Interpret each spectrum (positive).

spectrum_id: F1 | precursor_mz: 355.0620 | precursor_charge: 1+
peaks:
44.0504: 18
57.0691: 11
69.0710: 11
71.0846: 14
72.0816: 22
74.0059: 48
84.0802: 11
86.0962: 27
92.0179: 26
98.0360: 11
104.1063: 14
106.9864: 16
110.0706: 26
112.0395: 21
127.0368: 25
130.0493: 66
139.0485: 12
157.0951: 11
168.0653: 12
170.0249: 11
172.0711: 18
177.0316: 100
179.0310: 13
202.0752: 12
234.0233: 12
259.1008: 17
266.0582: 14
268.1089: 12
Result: Neutral losses: C6H8O6 to 179.0310. Small ions: 130.0493 C5H8NO3+, 112.0395 C5H6NO2+, 110.0706 C5H8N3+, 104.1063 C5H14NO+, 86.0962 C5H12N+, 84.0802 C5H10N+, 72.0816 C4H10N+, 71.0846 C5H11+, 57.0691 C4H9+, 44.0504 C2H6N+. Possible markers: 110.0706 (histidine immonium), 86.0962 (leucine or isoleucine immonium).

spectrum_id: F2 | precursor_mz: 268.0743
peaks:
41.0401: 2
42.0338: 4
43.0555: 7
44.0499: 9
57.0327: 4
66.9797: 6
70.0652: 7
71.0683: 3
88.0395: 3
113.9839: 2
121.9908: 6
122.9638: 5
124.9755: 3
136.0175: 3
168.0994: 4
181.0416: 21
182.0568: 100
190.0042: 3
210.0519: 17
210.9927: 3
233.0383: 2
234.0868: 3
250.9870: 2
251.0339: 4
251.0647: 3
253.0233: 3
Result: Candidate ion formulas, none certain: C12H15NO4P+, score 0.31. Small ions: 70.0652 C4H8N+, 44.0499 C2H6N+.

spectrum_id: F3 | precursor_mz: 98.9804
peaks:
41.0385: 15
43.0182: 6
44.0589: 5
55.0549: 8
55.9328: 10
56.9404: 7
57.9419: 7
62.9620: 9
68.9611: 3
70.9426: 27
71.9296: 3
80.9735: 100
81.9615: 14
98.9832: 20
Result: Reads as inorganic or metal-containing ion. (p = 0.80).

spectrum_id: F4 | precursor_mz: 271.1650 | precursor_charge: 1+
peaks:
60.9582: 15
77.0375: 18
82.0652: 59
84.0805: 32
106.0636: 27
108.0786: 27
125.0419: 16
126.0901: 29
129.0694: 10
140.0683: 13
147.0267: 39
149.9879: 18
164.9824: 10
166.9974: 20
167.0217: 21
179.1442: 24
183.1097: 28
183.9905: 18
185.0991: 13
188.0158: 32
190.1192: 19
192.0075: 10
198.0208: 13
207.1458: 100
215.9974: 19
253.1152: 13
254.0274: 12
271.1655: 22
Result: Small ions: 84.0805 C5H10N+, 82.0652 C5H8N+. Possible markers: 84.0805 (lysine or pipecolate immonium).

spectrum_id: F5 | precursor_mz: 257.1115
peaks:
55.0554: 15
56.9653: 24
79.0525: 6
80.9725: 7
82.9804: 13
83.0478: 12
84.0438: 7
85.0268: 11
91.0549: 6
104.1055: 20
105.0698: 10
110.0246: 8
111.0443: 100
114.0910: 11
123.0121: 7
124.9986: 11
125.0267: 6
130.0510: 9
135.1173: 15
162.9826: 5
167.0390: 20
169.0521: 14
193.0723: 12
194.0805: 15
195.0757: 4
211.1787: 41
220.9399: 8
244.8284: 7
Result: Small ions: 105.0698 C8H9+, 91.0549 C7H7+, 84.0438 C4H6NO+.

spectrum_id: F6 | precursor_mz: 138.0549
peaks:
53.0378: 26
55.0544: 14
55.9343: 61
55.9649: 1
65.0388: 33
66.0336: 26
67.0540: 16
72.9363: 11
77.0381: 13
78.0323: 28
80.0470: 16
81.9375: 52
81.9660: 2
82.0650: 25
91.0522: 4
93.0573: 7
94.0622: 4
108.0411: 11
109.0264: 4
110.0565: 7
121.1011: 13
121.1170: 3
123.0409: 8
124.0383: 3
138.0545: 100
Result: Composition C7H8NO2+; not identified further.

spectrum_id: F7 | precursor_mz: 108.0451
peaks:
44.0503: 13
51.9839: 11
52.0327: 16
53.0384: 17 "C4H5+ loss of C2HNO"
53.9397: 3
55.9358: 10
65.0399: 6
66.0413: 3
68.0143: 3
78.0416: 15
80.0501: 100 "C5H6N+ loss of CO"
80.0842: 2
81.0581: 5
93.0557: 5
108.0445: 29 "C6H6NO+ precursor"
Result: Composition C6H6NO+; not identified further. This scan alone may not settle the call. (p = 0.98).

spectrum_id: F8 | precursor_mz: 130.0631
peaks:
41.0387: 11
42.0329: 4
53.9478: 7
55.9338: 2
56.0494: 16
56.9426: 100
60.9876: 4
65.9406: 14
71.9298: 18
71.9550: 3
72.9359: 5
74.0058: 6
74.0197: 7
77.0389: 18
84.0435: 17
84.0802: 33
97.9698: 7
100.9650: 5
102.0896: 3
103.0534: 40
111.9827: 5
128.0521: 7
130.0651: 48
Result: Small ions: 77.0389 C6H5+, 56.0494 C3H6N+, 41.0387 C3H5+.

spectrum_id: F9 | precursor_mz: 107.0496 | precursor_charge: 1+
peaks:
46.9676: 4
55.0196: 8
62.9817: 18
65.0364: 11
67.0557: 9
71.9280: 41
77.0388: 100 "C6H5+ loss of CH2O"
78.0438: 9
79.0544: 31 "C6H7+ loss of CO"
81.0023: 12
88.9309: 4
91.0539: 46
107.0498: 71 "C7H7O+ precursor"
Result: Best ion formula, uncertain: C7H7O+. This spectrum alone may not be enough to confirm it. (p = 0.66).

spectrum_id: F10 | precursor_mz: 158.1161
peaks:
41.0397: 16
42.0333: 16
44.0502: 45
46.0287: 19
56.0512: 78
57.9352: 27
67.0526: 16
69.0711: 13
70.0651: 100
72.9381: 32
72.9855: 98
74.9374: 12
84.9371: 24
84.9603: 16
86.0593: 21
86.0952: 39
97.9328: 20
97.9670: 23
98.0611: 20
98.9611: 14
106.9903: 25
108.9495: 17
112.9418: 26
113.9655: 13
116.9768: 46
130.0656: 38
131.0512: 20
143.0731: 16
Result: Neutral losses: C3H9NO2 to 67.0526. Small ions: 98.0611 C5H8NO+, 86.0952 C5H12N+, 86.0593 C4H8NO+, 70.0651 C4H8N+, 42.0333 C2H4N+. Possible markers: 86.0952 (leucine or isoleucine immonium), 70.0651 (proline immonium).

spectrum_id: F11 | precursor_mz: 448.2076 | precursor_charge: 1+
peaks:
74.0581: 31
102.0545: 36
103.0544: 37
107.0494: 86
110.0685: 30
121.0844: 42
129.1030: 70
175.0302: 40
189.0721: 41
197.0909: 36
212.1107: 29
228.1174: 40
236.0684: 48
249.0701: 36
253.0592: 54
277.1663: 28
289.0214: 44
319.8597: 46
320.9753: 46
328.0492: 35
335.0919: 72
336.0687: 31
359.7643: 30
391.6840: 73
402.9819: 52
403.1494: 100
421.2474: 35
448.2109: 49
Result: Neutral losses: C2H7N to 403.1494. Small ions: 129.1030 C6H13N2O+, 103.0544 C8H7+, 102.0545 C4H8NO2+.

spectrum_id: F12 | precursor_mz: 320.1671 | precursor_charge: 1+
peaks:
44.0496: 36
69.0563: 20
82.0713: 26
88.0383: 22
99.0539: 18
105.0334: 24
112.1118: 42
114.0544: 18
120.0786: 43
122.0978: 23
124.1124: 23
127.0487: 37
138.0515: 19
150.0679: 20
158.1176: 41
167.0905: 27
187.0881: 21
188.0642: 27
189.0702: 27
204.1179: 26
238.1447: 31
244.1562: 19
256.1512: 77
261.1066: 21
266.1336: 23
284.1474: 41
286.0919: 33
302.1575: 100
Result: Neutral losses: H2O to 302.1575, 3 H2O to 266.1336, CH2O2 + H2O to 256.1512. Small ions: 124.1124 C8H14N+, 114.0544 C5H8NO2+, 112.1118 C7H14N+, 88.0383 C3H6NO2+, 44.0496 C2H6N+.

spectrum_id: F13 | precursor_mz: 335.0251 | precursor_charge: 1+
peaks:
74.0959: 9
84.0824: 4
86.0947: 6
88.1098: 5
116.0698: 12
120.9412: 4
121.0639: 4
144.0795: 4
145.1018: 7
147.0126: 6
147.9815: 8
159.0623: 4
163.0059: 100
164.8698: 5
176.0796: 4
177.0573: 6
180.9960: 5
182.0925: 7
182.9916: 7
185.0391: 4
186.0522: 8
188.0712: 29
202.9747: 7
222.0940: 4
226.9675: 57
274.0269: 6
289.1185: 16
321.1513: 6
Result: Small ions: 116.0698 C5H10NO2+, 74.0959 C4H12N+.

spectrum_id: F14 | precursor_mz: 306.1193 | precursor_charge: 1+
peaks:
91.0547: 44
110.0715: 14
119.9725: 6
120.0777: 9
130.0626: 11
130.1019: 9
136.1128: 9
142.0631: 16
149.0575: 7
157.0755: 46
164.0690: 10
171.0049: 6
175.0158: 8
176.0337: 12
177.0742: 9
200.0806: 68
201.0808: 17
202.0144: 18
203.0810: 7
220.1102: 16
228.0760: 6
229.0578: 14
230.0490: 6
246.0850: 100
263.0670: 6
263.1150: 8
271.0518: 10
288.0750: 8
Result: Small ions: 157.0755 C10H9N2+, 91.0547 C7H7+. Possible markers: 91.0547 (benzyl or tropylium).

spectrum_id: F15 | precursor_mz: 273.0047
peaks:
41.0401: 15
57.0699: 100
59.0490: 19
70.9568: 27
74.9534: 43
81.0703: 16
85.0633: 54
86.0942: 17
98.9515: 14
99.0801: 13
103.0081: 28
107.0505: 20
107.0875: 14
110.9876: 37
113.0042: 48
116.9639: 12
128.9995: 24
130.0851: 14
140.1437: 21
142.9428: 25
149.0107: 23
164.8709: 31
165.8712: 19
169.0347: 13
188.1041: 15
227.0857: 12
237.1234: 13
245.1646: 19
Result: Small ions: 59.0490 C3H7O+, 57.0699 C4H9+.

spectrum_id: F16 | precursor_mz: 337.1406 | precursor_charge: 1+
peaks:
60.0444: 17 "C2H6NO+"
72.0807: 14 "C4H10N+"
73.0283: 15 "C3H5O2+"
99.0553: 23 "C4H7N2O+"
120.0787: 30
130.0662: 23 "C9H8N+"
132.0772: 22
144.0728: 16
146.0593: 44 "C9H8NO+"
151.0173: 14
156.0801: 20 "C11H10N+"
162.0552: 26 "C9H8NO2+"
163.9743: 15
166.0824: 14
183.0895: 18 "C9H13NO3+•"
188.0692: 100 "C11H10NO2+"
196.0734: 24 "C10H12O4+•"
202.0699: 16 "C8H12NO5+"
202.0845: 18 "C12H12NO2+"
208.1272: 19
223.1074: 17 "C11H15N2O3+"
229.0922: 16
235.0997: 18
257.0538: 21 "C13H9N2O4+ loss of C3H12O2"
257.0940: 14
261.0865: 14 "C13H13N2O4+ loss of C3H8O2"
291.1266: 15
302.0987: 42
Result: Best ion formula, uncertain: C16H21N2O6+. (p = 0.54).

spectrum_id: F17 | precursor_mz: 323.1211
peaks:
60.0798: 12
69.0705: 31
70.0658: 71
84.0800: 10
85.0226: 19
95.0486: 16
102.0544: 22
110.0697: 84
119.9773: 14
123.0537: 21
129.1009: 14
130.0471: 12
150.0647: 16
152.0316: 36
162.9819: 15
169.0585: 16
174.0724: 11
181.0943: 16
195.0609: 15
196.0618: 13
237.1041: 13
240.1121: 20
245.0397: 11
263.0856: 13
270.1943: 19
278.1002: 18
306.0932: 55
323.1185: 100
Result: Candidate ion formulas, none certain: C13H20N2NaO6+, score 0.13. Neutral losses: NH3 to 306.0932, CH3NO to 278.1002. Small ions: 102.0544 C4H8NO2+, 84.0800 C5H10N+, 70.0658 C4H8N+, 69.0705 C5H9+, 60.0798 C3H10N+. Possible markers: 70.0658 (proline immonium).

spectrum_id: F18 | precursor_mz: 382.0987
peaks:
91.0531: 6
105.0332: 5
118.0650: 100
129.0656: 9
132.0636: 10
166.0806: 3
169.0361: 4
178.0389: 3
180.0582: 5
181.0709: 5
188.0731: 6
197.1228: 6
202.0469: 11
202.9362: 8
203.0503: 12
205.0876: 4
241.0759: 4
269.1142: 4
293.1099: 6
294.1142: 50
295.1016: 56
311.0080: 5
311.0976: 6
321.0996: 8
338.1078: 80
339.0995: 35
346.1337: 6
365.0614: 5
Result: Neutral losses: CO2 to 338.1078. Small ions: 118.0650 C8H8N+.

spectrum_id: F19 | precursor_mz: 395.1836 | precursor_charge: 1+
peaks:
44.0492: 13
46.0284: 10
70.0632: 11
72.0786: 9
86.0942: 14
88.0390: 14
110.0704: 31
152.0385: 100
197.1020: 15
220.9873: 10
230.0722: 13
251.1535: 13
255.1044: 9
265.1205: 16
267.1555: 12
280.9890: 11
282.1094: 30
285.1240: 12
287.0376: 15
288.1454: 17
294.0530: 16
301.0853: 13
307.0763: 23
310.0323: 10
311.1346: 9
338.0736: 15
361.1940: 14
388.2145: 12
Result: Neutral losses: H2S to 361.1940. Small ions: 88.0390 C3H6NO2+, 44.0492 C2H6N+.

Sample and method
Sample origin: Homo sapiens
Mass spectrometer: 6545 Q-TOF LC/MS
Study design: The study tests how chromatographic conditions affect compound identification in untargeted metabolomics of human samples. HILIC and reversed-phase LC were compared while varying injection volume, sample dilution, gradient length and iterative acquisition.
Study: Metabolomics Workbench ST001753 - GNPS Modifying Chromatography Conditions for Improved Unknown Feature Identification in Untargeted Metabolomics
